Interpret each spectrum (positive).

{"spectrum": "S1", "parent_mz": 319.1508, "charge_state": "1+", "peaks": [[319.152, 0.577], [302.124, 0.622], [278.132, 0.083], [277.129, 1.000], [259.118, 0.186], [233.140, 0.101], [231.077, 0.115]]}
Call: Best ion formula, uncertain: C14H19N6O3+. Confidence 0.77. It comes off at 1.9 min.
Peak assignments: 231.077 C12H11N2O3+ (C2H8N4 lost); 233.140 C12H17N4O+ (C2H2N2O2 lost); 259.118 C13H15N4O2+ (CH4N2O lost); 277.129 C13H17N4O3+ (CH2N2 lost); 302.124 C14H16N5O3+ (NH3 lost); 319.152 precursor

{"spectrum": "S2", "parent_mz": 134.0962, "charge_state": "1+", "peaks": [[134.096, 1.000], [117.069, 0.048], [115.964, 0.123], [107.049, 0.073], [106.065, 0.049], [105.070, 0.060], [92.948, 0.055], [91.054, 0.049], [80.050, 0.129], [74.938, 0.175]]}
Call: Ion formula C9H12N+; adduct and structure open. May be an in-source fragment. It comes off at 1.9 min.

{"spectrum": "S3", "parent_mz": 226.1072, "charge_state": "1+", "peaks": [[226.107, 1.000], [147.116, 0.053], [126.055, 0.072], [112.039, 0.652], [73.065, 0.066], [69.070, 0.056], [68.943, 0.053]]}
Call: Best ion formula, uncertain: C11H16NO4+. Confidence 0.79. It comes off at 1.9 min.
Peak assignments: 69.070 C5H9+; 73.065 C4H9O+; 112.039 C5H6NO2+; 126.055 C6H8NO2+; 226.107 precursor

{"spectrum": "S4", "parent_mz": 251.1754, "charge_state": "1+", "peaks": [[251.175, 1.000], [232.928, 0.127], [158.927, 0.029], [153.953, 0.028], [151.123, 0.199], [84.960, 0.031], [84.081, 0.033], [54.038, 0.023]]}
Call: Best ion formula, uncertain: C14H23N2O2+. This scan alone may not settle the call. It comes off at 1.9 min.

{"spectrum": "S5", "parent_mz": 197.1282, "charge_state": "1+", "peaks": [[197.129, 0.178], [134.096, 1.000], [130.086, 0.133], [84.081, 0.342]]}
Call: Likely alpha-Amino-1H-pyrrole-1-hexanoic acid, NC(CCCCn1cccc1)C(=O)O (C10H16N2O2, [M+H]+). Class: Carboxylic acids and derivatives. Confidence 0.71. It comes off at 2.0 min.
Peak assignments: 84.081 C5H10N+; 130.086 C6H12NO2+ (C4H5N lost); 134.096 C9H12N+ (CH5NO2 lost); 197.129 precursor
Ranked candidates for C10H16N2O2 [M+H]+: alpha-Amino-1H-pyrrole-1-hexanoic acid, NC(CCCCn1cccc1)C(=O)O (71%); not listed (29%)

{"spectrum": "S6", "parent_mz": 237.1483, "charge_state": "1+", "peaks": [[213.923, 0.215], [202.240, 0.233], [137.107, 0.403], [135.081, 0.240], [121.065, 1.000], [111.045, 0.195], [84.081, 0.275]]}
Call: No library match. No formula scored well. Low-mass fragments fit 135.081 C9H11O+, 121.065 C8H9O+, 84.081 C5H10N+. Often a marker: 84.081 (lysine or pipecolate immonium); isomers are possible. It comes off at 2.0 min.

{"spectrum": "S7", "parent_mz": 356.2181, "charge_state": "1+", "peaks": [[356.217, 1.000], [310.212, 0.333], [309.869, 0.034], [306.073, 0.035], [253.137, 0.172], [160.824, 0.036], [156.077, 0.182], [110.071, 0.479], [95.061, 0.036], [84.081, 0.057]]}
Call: Best ion formula, uncertain: C17H30N3O5+. Class: Carboxylic acids and derivatives. This scan alone may not settle the call. Confidence 0.87. It comes off at 2.0 min.
Peak assignments: 84.081 C5H10N+; 95.061 C5H7N2+; 110.071 C5H8N3+; 156.077 C6H10N3O2+; 310.212 C16H28N3O3+ (CH2O2 lost); 356.217 precursor

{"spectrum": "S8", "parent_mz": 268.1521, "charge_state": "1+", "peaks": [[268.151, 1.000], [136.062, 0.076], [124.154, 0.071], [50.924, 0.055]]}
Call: Best ion formula, uncertain: C12H23NNaO4+. This ion alone may not settle the call. It comes off at 2.0 min.

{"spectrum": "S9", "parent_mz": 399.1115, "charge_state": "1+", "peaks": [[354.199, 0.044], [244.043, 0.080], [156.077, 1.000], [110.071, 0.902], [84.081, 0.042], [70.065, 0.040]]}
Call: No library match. Formula candidates: C19H19N4O4S+ (93% of fragment height). If right, neutral C19H18N4O4S, [M+H]+. Assuming C19H19N4O4S+: fragments: 244.043 C13H10NO2S+, 156.077 C6H10N3O2+, 110.071 C5H8N3+, 84.081 C5H10N+, 70.065 C4H8N+. It comes off at 2.0 min.

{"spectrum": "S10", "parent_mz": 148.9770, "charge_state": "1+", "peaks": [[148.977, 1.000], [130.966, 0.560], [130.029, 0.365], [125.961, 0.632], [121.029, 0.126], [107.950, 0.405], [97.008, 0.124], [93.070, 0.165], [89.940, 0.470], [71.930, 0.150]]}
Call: Likely iron adduct ion: FeC2H7NO3+. Confidence 0.97. It comes off at 2.1 min.

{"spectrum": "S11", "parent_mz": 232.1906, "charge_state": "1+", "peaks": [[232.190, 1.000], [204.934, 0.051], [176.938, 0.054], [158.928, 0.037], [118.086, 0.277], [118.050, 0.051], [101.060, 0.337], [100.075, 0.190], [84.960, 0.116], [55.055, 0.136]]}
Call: Best ion formula, uncertain: C12H26NO3+. Confidence 0.58. It comes off at 2.1 min.
Peak assignments: 55.055 C4H7+; 100.075 C5H10NO+; 101.060 C5H9O2+; 118.050 C4H8NO3+; 118.086 C5H12NO2+; 232.190 precursor

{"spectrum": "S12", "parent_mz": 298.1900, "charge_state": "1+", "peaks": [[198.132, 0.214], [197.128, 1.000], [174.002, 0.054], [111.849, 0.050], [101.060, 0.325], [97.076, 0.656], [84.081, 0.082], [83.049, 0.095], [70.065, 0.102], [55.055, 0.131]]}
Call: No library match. No formula scored well. Low-mass fragments fit 97.076 C5H9N2+, 84.081 C5H10N+, 83.049 C5H7O+, 70.065 C4H8N+, 55.055 C4H7+. It comes off at 2.1 min.

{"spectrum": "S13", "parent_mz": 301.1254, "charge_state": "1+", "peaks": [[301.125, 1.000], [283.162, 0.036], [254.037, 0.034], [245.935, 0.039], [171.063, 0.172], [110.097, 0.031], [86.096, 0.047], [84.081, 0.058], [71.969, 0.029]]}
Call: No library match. No formula scored well. Low-mass fragments fit 86.096 C5H12N+, 84.081 C5H10N+. Often a marker: 86.096 (leucine or isoleucine immonium), 84.081 (lysine or pipecolate immonium); isomers are possible. It comes off at 2.1 min.

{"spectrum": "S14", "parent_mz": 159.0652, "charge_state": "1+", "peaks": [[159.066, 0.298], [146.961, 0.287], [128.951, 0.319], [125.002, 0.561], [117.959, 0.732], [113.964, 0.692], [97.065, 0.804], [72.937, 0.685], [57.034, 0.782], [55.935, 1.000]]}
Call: Best ion formula, uncertain: C7H11O4+. This scan alone may not settle the call. It comes off at 2.1 min.

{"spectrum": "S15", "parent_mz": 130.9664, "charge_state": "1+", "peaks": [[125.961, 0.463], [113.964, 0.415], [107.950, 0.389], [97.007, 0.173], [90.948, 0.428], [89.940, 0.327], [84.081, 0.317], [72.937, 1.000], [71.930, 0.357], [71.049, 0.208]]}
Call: Likely inorganic or metal-containing ion. Confidence 0.80. It comes off at 2.1 min.

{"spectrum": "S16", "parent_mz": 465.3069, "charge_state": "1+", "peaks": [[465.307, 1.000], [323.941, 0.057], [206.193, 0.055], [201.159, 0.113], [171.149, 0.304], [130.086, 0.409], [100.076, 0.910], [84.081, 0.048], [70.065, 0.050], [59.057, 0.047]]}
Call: Likely formula C24H40N4O5 ([M+H]+, ion C24H41N4O5+). This scan alone may not settle the call. Confidence 0.71. It comes off at 2.1 min.
Peak assignments: 70.065 C4H8N+; 84.081 C5H10N+; 100.076 C5H10NO+; 130.086 C6H12NO2+; 171.149 C9H19N2O+; 201.159 C10H21N2O2+; 465.307 precursor

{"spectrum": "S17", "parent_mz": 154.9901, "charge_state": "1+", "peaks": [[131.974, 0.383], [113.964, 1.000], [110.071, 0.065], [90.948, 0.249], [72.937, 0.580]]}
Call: Likely inorganic or metal-containing ion. Confidence 0.80. It comes off at 2.1 min.

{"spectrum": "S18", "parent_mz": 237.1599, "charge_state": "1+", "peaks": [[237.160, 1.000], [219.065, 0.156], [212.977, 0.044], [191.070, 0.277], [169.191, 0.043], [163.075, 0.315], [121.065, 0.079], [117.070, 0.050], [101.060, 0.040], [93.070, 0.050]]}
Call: Best ion formula, uncertain: C13H21N2O2+. This scan alone may not settle the call. Confidence 0.82. It comes off at 2.1 min.
Peak assignments: 93.070 C7H9+; 101.060 C5H9O2+; 117.070 C9H9+; 121.065 C8H9O+; 163.075 C10H11O2+ (C3H10N2 lost); 237.160 precursor

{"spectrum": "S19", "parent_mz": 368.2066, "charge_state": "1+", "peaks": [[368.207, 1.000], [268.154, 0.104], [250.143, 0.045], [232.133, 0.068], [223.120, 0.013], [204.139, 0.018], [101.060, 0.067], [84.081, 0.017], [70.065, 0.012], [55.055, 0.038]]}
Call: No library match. Formula candidates: C19H30NO6+ (78% of fragment height). Assuming C19H30NO6+: main product ions: 268.154 C14H22NO4+, 250.143 C14H20NO3+, 232.133 C14H18NO2+, 204.139 C13H18NO+, 101.060 C5H9O2+, 55.055 C4H7+. It comes off at 2.1 min.

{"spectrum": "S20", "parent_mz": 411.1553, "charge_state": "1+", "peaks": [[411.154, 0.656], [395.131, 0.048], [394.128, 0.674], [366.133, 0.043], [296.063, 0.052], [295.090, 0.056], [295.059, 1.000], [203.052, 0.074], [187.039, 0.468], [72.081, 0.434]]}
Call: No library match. Formula candidates: C22H23N2O6+ (77% of fragment height). Assuming C22H23N2O6+: fragments: 394.128 C22H20NO6+, 366.133 C21H20NO5+, 295.059 C17H11O5+, 187.039 C11H7O3+, 72.081 C4H10N+. Precursor loses NH3 to 394.128. It comes off at 2.2 min.

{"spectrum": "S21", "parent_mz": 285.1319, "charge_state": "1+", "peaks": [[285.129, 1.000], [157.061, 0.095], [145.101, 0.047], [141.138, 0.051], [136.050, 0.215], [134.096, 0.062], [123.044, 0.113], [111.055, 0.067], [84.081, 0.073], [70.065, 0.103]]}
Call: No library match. No formula scored well. Low-mass fragments fit 145.101 C11H13+, 134.096 C9H12N+, 123.044 C7H7O2+, 111.055 C5H7N2O+, 84.081 C5H10N+, 70.065 C4H8N+. Often a marker: 84.081 (lysine or pipecolate immonium), 70.065 (proline immonium); isomers are possible. It comes off at 2.2 min.

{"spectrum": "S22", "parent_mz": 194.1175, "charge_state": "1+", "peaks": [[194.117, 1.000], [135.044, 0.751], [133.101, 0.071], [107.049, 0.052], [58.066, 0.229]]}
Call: Tentatively (4-carboxyphenyl)methyl-trimethylazanium, C[N+](C)(C)Cc1ccc(C(=O)O)cc1 or a related isomer (C11H16NO2, [M]+). Confidence 0.52. It comes off at 2.2 min.
Peak assignments: 58.066 C3H8N+; 107.049 C7H7O+ (C4H9NO lost); 133.101 C10H13+ (CH3NO2 lost); 135.044 C8H7O2+ (C3H9N lost); 194.117 precursor
Ranked candidates for C11H16NO2 [M]+: (4-carboxyphenyl)methyl-trimethylazanium, C[N+](C)(C)Cc1ccc(C(=O)O)cc1 (49%); (3-carboxyphenyl)methyl-trimethylazanium, C[N+](C)(C)Cc1cccc(C(=O)O)c1 (6%); not listed (45%)

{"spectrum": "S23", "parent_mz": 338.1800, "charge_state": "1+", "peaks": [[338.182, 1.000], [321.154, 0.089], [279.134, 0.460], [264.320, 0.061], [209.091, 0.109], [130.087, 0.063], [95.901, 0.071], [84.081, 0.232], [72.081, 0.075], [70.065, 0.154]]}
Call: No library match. No formula scored well. Precursor loses NH3 to 321.154. Low-mass fragments fit 130.087 C6H12NO2+, 84.081 C5H10N+, 72.081 C4H10N+, 70.065 C4H8N+. Often a marker: 84.081 (lysine or pipecolate immonium), 70.065 (proline immonium); isomers are possible. It comes off at 2.2 min.

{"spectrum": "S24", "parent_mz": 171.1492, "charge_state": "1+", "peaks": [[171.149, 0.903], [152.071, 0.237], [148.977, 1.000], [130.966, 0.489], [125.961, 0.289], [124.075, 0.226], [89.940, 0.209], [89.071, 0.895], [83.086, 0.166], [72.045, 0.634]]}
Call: Best ion formula, uncertain: C9H19N2O+. It comes off at 2.2 min.

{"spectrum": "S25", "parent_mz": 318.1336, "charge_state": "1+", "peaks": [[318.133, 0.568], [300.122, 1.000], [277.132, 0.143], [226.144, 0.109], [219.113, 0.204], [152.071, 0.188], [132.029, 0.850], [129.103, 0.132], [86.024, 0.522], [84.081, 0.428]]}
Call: Best ion formula, uncertain: C17H20NO5+. This scan alone may not settle the call. Confidence 0.70. It comes off at 2.2 min.
Peak assignments: 84.081 C5H10N+; 86.024 C3H4NO2+; 132.029 C4H6NO4+; 152.071 C8H10NO2+; 277.132 C15H19NO4+•; 300.122 C17H18NO4+ (H2O lost); 318.133 precursor

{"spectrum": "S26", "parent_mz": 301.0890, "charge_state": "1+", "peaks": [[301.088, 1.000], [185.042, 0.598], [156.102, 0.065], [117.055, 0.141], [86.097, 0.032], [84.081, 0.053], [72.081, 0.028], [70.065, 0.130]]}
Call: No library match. No formula scored well. Low-mass fragments fit 117.055 C5H9O3+, 86.097 C5H12N+, 84.081 C5H10N+, 70.065 C4H8N+. Often a marker: 70.065 (proline immonium); isomers are possible. It comes off at 2.2 min.

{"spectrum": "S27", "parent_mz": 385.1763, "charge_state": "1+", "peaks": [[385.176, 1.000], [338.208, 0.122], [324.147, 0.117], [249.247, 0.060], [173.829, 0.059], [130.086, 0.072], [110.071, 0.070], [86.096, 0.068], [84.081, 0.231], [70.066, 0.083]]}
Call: Best ion formula, uncertain: C21H25N2O5+. This scan alone may not settle the call. Confidence 0.69. It comes off at 2.3 min.
Peak assignments: 70.066 C4H8N+; 84.081 C5H10N+; 86.096 C5H12N+; 130.086 C6H12NO2+; 324.147 C19H20N2O3+•; 385.176 precursor

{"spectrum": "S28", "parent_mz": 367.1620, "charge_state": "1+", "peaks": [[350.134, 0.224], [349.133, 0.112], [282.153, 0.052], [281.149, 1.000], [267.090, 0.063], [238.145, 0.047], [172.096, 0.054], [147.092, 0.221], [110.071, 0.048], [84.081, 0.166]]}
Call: Best ion formula, uncertain: C16H23N4O6+. This scan alone may not settle the call. Confidence 0.77. It comes off at 2.3 min.
Peak assignments: 84.081 C5H10N+; 110.071 C5H8N3+; 147.092 C9H11N2+; 172.096 C8H14NO3+; 281.149 C14H21N2O4+ (C2H2N2O2 lost); 350.134 C16H20N3O6+ (NH3 lost)

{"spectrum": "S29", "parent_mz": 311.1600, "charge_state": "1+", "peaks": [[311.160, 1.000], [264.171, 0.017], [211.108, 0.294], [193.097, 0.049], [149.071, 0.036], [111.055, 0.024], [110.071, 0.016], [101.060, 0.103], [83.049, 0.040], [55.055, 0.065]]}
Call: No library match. Formula candidates: C15H23N2O5+ (76% of fragment height). If right, neutral C15H22N2O5, [M+H]+. Assuming C15H23N2O5+: peaks explained: 211.108 C10H15N2O3+, 193.097 C10H13N2O2+, 149.071 C8H9N2O+, 111.055 C5H7N2O+, 101.060 C5H9O2+, 83.049 C5H7O+, 55.055 C4H7+. It comes off at 2.3 min.

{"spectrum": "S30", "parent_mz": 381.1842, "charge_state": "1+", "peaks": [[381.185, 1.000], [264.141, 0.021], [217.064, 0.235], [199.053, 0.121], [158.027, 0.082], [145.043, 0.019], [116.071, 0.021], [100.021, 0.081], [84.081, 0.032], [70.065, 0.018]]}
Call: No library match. Formula candidates: C19H29N2O4S+ (80% of fragment height). If right, neutral C19H28N2O4S, [M+H]+. Assuming C19H29N2O4S+: fragments: 264.141 C15H22NOS+, 217.064 C8H13N2O3S+, 158.027 C6H8NO2S+, 145.043 C5H9N2OS+, 116.071 C5H10NO2+, 100.021 C4H6NS+, 84.081 C5H10N+, 70.065 C4H8N+. It comes off at 2.3 min.

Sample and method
Organism: Mus musculus
Acquired on: Q Exactive
Treatment: BBS (control)
Method: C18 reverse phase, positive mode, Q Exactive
Material: stool
Sleep: sleep deprivation
Strain: C57BL/6N
Time: surgery
Latitude and longitude as deposited: 42.06 N, 87.67 W
Extract: methanol-water (1:1)
Title: ONR Primary - Stool
Accession: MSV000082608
